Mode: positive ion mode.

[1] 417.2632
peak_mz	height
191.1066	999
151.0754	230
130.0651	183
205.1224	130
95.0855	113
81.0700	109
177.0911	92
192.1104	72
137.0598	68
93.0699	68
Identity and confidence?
Ion formula probably C25H37O5+. Confidence 0.78. Eluted at 5.1 min.
Assigned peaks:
- 81.0700 = C6H9+
- 93.0699 = C7H9+
- 95.0855 = C7H11+
- 137.0598 = C8H9O2+
- 151.0754 = C9H11O2+
- 177.0911 = C11H13O2+
- 191.1066 = C12H15O2+
- 205.1224 = C13H17O2+

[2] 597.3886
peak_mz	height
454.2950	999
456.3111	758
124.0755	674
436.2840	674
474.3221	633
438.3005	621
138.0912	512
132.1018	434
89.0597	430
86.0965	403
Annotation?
Ion formula probably C35H53N2O6+. Confidence 0.68. Eluted at 5.2 min.
Assigned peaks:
- 86.0965 = C5H12N+
- 124.0755 = C7H10NO+
- 132.1018 = C6H14NO2+
- 138.0912 = C8H12NO+
- 436.2840 = C28H38NO3+ (C7H15NO3 lost)
- 438.3005 = C28H40NO3+ (C7H13NO3 lost)
- 454.2950 = C28H40NO4+ (C7H13NO2 lost)
- 456.3111 = C28H42NO4+ (C7H11NO2 lost)
- 474.3221 = C28H44NO5+ (C7H9NO lost)

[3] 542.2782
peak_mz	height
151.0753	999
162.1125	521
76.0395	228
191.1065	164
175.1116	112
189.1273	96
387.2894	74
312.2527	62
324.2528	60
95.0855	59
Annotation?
Ion formula probably C27H44NO8S+. Confidence 0.59. Eluted at 5.2 min.
Assigned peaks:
- 76.0395 = C2H6NO2+
- 95.0855 = C7H11+
- 151.0753 = C9H11O2+
- 162.1125 = C7H16NO3+
- 175.1116 = C12H15O+
- 189.1273 = C13H17O+
- 191.1065 = C12H15O2+
- 312.2527 = C18H34NO3+
- 324.2528 = C19H34NO3+
- 387.2894 = C25H39O3+ (C2H5NO5S lost)

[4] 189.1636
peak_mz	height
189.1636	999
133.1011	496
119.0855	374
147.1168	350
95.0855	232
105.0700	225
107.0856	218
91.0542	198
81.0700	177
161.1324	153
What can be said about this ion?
Mass differences fit C2H4 to 161.1324, C3H6 to 147.1168. By mass alone: 161.1324 C12H17+, 147.1168 C11H15+, 119.0855 C9H11+, 107.0856 C8H11+, 105.0700 C8H9+, 95.0855 C7H11+, 91.0542 C7H7+, 81.0700 C6H9+. Possible markers: 91.0542 (benzyl or tropylium). Eluted at 5.3 min.

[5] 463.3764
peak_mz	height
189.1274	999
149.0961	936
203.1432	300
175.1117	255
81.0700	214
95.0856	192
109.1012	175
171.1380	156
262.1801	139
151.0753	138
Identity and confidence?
C29H51O4+; most likely C29H50O4 as [M+H]+. No structure assigned. Confidence 0.83. Eluted at 5.3 min.
Assigned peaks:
- 81.0700 = C6H9+
- 95.0856 = C7H11+
- 109.1012 = C8H13+
- 149.0961 = C10H13O+
- 151.0753 = C9H11O2+
- 171.1380 = C10H19O2+
- 175.1117 = C12H15O+
- 189.1274 = C13H17O+
- 203.1432 = C14H19O+

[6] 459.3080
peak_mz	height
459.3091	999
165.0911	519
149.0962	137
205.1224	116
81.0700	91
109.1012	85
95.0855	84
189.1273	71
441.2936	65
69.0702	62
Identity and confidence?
Formula candidates: C28H43O5+ 0.61; C26H44NaO5+ 0.21; C23H43N2O7+ 0.15. If C28H43O5+: assigned ions: 205.1224 C13H17O2+, 189.1273 C13H17O+, 165.0911 C10H13O2+, 149.0962 C10H13O+, 109.1012 C8H13+, 95.0855 C7H11+, 81.0700 C6H9+, 69.0702 C5H9+. Eluted at 5.5 min.

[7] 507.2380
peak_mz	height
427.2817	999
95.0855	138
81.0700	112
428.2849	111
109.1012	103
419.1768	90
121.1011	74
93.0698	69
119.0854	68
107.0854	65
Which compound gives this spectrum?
Ion formula probably C25H40NaO7S+. Confidence 0.55. Eluted at 5.7 min.
Assigned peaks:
- 81.0700 = C6H9+
- 93.0698 = C7H9+
- 95.0855 = C7H11+
- 107.0854 = C8H11+
- 109.1012 = C8H13+
- 119.0854 = C9H11+
- 121.1011 = C9H13+
- 427.2817 = C25H40NaO4+ (SO3 lost)

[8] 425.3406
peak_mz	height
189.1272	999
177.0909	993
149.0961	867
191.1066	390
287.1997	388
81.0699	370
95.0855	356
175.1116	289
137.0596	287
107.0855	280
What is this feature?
By mass alone: 149.0961 C10H13O+, 107.0855 C8H11+, 95.0855 C7H11+, 81.0699 C6H9+. Eluted at 5.7 min.

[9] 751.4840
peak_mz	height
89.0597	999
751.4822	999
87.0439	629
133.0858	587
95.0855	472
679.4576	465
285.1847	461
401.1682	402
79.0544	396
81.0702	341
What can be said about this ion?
Formula candidates: C39H67N4O10+ 0.10. By mass alone: 95.0855 C7H11+, 89.0597 C4H9O2+, 87.0439 C4H7O2+, 81.0702 C6H9+, 79.0544 C6H7+. Possible markers: 89.0597 (polyethylene glycol unit). Eluted at 5.7 min.

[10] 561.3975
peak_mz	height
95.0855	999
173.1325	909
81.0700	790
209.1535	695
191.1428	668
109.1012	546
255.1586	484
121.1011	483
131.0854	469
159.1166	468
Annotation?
Formula candidates: C30H57O9+ 0.43. By mass alone: 173.1325 C13H17+, 159.1166 C12H15+, 131.0854 C10H11+, 121.1011 C9H13+, 109.1012 C8H13+, 95.0855 C7H11+, 81.0700 C6H9+. Eluted at 5.8 min.

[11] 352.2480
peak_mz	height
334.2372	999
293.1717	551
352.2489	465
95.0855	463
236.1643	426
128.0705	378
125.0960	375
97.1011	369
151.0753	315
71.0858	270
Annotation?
C20H34NO4+; most likely C20H33NO4 as [M+H]+. No structure assigned. Confidence 0.73. Eluted at 5.8 min.
Assigned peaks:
- 71.0858 = C5H11+
- 95.0855 = C7H11+
- 97.1011 = C7H13+
- 125.0960 = C8H13O+
- 128.0705 = C6H10NO2+
- 151.0753 = C9H11O2+
- 236.1643 = C14H22NO2+ (C6H12O2 lost)
- 334.2372 = C20H32NO3+ (H2O lost)
- 352.2489 = precursor

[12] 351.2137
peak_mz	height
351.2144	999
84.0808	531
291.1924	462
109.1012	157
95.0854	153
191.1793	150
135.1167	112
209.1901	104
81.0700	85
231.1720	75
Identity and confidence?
Mass differences fit C2H4O2 to 291.1924. By mass alone: 135.1167 C10H15+, 109.1012 C8H13+, 95.0854 C7H11+, 84.0808 C5H10N+, 81.0700 C6H9+. Possible markers: 84.0808 (lysine or pipecolate immonium). Eluted at 6.3 min.

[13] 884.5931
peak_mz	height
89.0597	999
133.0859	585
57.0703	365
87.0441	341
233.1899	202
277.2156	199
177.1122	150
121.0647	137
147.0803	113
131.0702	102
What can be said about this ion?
[M+NH4]+ of C44H82O16; best candidate, uncertain: CC(C)(C)CC(C)(C)c1ccc(OCCOCCOCCOCCOCCOCCOCCOCCOCCOCCOCCOCCOCCOCCOCCO)cc1. Class: Benzene and substituted derivatives. Confidence 0.63. Eluted at 6.3 min.
Assigned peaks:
- 57.0703 = C4H9+
- 87.0441 = C4H7O2+
- 89.0597 = C4H9O2+
- 121.0647 = C8H9O+
- 131.0702 = C6H11O3+
- 147.0803 = C10H11O+
- 177.1122 = C8H17O4+
- 233.1899 = C16H25O+
- 277.2156 = C18H29O2+
Candidates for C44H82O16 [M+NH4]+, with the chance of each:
- CC(C)(C)CC(C)(C)c1ccc(OCCOCCOCCOCCOCCOCCOCCOCCOCCOCCOCCOCCOCCOCCOCCO)cc1: 0.63
- none of these: 0.37

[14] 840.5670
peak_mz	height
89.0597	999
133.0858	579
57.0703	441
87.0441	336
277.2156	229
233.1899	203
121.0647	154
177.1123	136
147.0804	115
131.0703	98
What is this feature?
[M+NH4]+ of C42H78O15, probably Triton X-100.14, CC(C)(C)CC(C)(C)c1ccc(OCCOCCOCCOCCOCCOCCOCCOCCOCCOCCOCCOCCOCCOCCO)cc1. Class: Benzene and substituted derivatives. Confidence 0.74. Eluted at 6.3 min.
Assigned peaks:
- 57.0703 = C4H9+ (piece *C(C)(C)C)
- 87.0441 = C4H7O2+
- 89.0597 = C4H9O2+ (piece *CCOCCO)
- 121.0647 = C8H9O+
- 131.0703 = C6H11O3+
- 147.0804 = C10H11O+
- 177.1123 = C8H17O4+ (piece *CCOCCOCCOCCO)
- 233.1899 = C16H25O+ (piece *CCOc1ccc(C(C)(C)CC(C)(C)C)cc1)
- 277.2156 = C18H29O2+ (piece *CCOCCOc1ccc(C(C)(C)CC(C)(C)C)cc1)
Candidates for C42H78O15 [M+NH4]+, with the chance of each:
- Triton X-100.14, CC(C)(C)CC(C)(C)c1ccc(OCCOCCOCCOCCOCCOCCOCCOCCOCCOCCOCCOCCOCCOCCO)cc1: 0.74
- CCCCCCCCc1ccc(OCCOCCOCCOCCOCCOCCOCCOCCOCCOCCOCCOCCOCCOCCO)cc1: 0.03
- none of these: 0.23

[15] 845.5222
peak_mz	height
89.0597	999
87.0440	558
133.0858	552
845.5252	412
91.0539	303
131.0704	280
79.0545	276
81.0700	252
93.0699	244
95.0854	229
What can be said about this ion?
By mass alone: 131.0704 C6H11O3+, 95.0854 C7H11+, 93.0699 C7H9+, 91.0539 C7H7+, 89.0597 C4H9O2+, 87.0440 C4H7O2+, 81.0700 C6H9+, 79.0545 C6H7+. Possible markers: 91.0539 (benzyl or tropylium), 89.0597 (polyethylene glycol unit). Eluted at 6.3 min.

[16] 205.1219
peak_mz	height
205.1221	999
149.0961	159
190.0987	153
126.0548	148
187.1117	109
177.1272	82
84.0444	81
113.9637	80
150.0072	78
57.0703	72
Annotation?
Mass differences fit H2O to 187.1117, CO to 177.1272. By mass alone: 149.0961 C10H13O+, 57.0703 C4H9+. Eluted at 6.3 min.

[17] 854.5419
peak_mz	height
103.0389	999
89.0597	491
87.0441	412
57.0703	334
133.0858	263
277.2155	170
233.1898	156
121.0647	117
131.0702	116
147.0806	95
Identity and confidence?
By mass alone: 131.0702 C6H11O3+, 103.0389 C4H7O3+, 89.0597 C4H9O2+, 87.0441 C4H7O2+, 57.0703 C4H9+. Possible markers: 89.0597 (polyethylene glycol unit). Eluted at 6.3 min.

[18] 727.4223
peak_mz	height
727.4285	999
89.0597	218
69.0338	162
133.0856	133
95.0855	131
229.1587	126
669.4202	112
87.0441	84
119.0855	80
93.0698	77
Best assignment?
Formula candidates: C36H64NaO13+ 0.22. By mass alone: 119.0855 C9H11+, 95.0855 C7H11+, 93.0698 C7H9+, 89.0597 C4H9O2+, 87.0441 C4H7O2+, 69.0338 C4H5O+. Possible markers: 89.0597 (polyethylene glycol unit). Eluted at 6.3 min.

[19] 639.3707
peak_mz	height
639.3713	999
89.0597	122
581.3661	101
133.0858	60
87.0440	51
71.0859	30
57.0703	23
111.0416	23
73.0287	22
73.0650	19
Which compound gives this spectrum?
Formula candidates: C32H56NaO11+ 0.25. By mass alone: 89.0597 C4H9O2+, 87.0440 C4H7O2+, 73.0650 C4H9O+, 73.0287 C3H5O2+, 71.0859 C5H11+, 57.0703 C4H9+. Possible markers: 89.0597 (polyethylene glycol unit). Eluted at 6.3 min.

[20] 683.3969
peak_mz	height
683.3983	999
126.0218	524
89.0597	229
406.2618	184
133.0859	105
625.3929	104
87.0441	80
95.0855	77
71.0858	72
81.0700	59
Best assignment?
C34H60NaO12+; most likely C34H60O12 as [M+Na]+. No structure assigned. This ion alone may not settle the call. Confidence 0.92. Eluted at 6.3 min.
Assigned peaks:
- 71.0858 = C5H11+
- 81.0700 = C6H9+
- 87.0441 = C4H7O2+
- 89.0597 = C4H9O2+
- 95.0855 = C7H11+
- 683.3983 = precursor

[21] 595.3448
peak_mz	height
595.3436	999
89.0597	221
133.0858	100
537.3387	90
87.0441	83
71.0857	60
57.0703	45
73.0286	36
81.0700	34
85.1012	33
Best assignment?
Ion formula probably C30H52NaO10+. Confidence 0.55. Eluted at 6.3 min.
Assigned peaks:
- 57.0703 = C4H9+
- 71.0857 = C5H11+
- 73.0286 = C3H5O2+
- 81.0700 = C6H9+
- 85.1012 = C6H13+
- 87.0441 = C4H7O2+
- 89.0597 = C4H9O2+
- 537.3387 = C28H50NaO8+ (C2H2O2 lost)
- 595.3436 = precursor

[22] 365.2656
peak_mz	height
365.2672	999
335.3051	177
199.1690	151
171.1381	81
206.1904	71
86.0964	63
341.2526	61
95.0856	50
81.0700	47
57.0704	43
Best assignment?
By mass alone: 171.1381 C10H19O2+, 95.0856 C7H11+, 86.0964 C5H12N+, 81.0700 C6H9+, 57.0704 C4H9+. Possible markers: 86.0964 (leucine or isoleucine immonium). Eluted at 6.9 min.

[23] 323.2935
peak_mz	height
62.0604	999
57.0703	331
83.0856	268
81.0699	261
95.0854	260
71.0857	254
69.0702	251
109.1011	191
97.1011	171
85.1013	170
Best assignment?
Ion formula C21H39O2+; adduct and structure open. Class: Fatty Acyls. Confidence 1.00. Eluted at 6.9 min.
Assigned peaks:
- 57.0703 = C4H9+
- 69.0702 = C5H9+
- 71.0857 = C5H11+
- 81.0699 = C6H9+
- 83.0856 = C6H11+
- 85.1013 = C6H13+
- 95.0854 = C7H11+
- 97.1011 = C7H13+
- 109.1011 = C8H13+

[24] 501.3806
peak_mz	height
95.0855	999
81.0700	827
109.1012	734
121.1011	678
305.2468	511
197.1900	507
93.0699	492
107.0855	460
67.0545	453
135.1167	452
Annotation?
Formula candidates: C28H53O7+ 0.11. By mass alone: 135.1167 C10H15+, 121.1011 C9H13+, 109.1012 C8H13+, 107.0855 C8H11+, 95.0855 C7H11+, 93.0699 C7H9+, 81.0700 C6H9+, 67.0545 C5H7+. Eluted at 7.0 min.

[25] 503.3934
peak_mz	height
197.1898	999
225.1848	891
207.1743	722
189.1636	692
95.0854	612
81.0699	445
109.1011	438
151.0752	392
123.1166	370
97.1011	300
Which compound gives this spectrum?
Ion formula probably C28H55O7+. Confidence 0.56. Eluted at 7.3 min.
Assigned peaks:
- 81.0699 = C6H9+
- 95.0854 = C7H11+
- 97.1011 = C7H13+
- 109.1011 = C8H13+
- 123.1166 = C9H15+
- 151.0752 = C9H11O2+
- 189.1636 = C14H21+
- 197.1898 = C13H25O+
- 207.1743 = C14H23O+
- 225.1848 = C14H25O2+
Candidates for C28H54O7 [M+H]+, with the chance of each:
- CCCC(O)CCCCCCCC(O)CC(=O)OC(CCCCCCCC(O)CCC)CC(=O)O: 0.14
- bhas#40, CC(CCCCCCCCCCCCCCCCCC(O)CC(=O)O)OC1OC(C)C(O)CC1O: 0.10
- bhos#40, CC1OC(OCCCCCCCCCCCCCCCCCCCC(O)CC(=O)O)C(O)CC1O: 0.09
- CCCC(O)CCCCCCCC(O)CC(=O)OC(CCC)CCCCCCCC(O)CC(=O)O: 0.07
- none of these: 0.60

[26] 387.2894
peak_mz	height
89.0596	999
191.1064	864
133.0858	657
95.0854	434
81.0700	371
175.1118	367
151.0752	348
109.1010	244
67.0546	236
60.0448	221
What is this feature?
Ion formula probably C25H39O3+. Confidence 0.60. Eluted at 7.3 min.
Assigned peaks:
- 67.0546 = C5H7+
- 81.0700 = C6H9+
- 95.0854 = C7H11+
- 109.1010 = C8H13+
- 151.0752 = C9H11O2+
- 175.1118 = C12H15O+
- 191.1064 = C12H15O2+ (C13H24O lost)

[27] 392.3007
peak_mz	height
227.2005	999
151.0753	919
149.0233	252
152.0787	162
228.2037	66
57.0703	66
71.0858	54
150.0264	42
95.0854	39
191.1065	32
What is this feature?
Formula candidates: C20H42NO6+ 0.63. The first would be C20H38O6 as [M+NH4]+. If C20H42NO6+: fragments: 227.2005 C14H27O2+, 151.0753 C9H11O2+, 71.0858 C5H11+, 57.0703 C4H9+. Eluted at 7.6 min.

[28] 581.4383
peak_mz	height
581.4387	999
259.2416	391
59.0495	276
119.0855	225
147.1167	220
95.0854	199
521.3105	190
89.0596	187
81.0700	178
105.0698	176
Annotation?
Formula candidates: C34H61O7+ 0.28. By mass alone: 147.1167 C11H15+, 119.0855 C9H11+, 105.0698 C8H9+, 95.0854 C7H11+, 89.0596 C4H9O2+, 81.0700 C6H9+, 59.0495 C3H7O+. Possible markers: 89.0596 (polyethylene glycol unit). Eluted at 7.6 min.

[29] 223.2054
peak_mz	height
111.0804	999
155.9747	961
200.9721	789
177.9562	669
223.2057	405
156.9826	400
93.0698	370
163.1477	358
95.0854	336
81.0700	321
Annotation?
C15H27O+; most likely C15H26O as [M+H]+. No structure assigned. Much of the strong signal is not assigned to this ion. Eluted at 7.6 min.

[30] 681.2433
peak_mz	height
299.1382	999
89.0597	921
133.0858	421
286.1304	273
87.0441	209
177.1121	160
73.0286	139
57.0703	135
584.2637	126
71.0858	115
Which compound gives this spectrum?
Formula candidates: C38H37N2O10+ 0.10. By mass alone: 89.0597 C4H9O2+, 87.0441 C4H7O2+, 73.0286 C3H5O2+, 71.0858 C5H11+, 57.0703 C4H9+. Possible markers: 89.0597 (polyethylene glycol unit). Eluted at 8.0 min.

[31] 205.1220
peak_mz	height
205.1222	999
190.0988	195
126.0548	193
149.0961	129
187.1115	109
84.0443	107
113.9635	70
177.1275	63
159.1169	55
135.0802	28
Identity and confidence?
C13H17O2+; most likely C13H16O2 as [M+H]+. No structure assigned. Confidence 0.81. Eluted at 8.1 min.
Assigned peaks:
- 135.0802 = C9H11O+ (C4H6O lost)
- 149.0961 = C10H13O+ (C3H4O lost)
- 159.1169 = C12H15+ (CH2O2 lost)
- 177.1275 = C12H17O+ (CO lost)
- 187.1115 = C13H15O+ (H2O lost)
- 190.0988 = C12H14O2+•
- 205.1222 = precursor
Candidates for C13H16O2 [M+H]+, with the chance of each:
- 2,5,7,8-tetramethyl-2H-chromen-6-ol, Cc1c(C)c2c(c(C)c1O)C=CC(C)O2: 0.41
- 5-methoxy-2,6,7-trimethyl-2,3-dihydroinden-1-one, COc1cc2c(c(C)c1C)C(=O)C(C)C2: 0.06
- none of these: 0.53

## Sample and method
Organism or sample type: Homo sapiens
Instrument: Q Exactive
Study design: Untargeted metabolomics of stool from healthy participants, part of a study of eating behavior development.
Method: C18 RP-UHPLC, Q Exactive, positive mode
Material: stool
Clinical group: healthy
Extract: ethanol-water (9:1)
Title: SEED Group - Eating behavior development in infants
Keywords: Metabolomics
MassIVE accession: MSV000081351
